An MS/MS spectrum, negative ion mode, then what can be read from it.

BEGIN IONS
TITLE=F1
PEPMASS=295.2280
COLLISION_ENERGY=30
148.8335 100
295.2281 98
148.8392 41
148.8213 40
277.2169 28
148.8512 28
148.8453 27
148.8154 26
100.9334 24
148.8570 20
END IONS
Best ion formula, uncertain: C18H31O3-. Much of the strong signal is not assigned to this ion. Observed at 15.5 min.

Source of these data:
Source: Helicoverpa armigera
Mass spectrometer: Thermo Fusion Tribrid Orbitrap
Study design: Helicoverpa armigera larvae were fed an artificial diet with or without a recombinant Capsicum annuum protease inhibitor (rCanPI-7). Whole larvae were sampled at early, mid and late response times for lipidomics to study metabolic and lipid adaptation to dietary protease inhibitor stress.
Method: negative mode
Time: late response (48 h)
Treatment: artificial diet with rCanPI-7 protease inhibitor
Material: whole larvae
Medium: artificial diet
Dataset: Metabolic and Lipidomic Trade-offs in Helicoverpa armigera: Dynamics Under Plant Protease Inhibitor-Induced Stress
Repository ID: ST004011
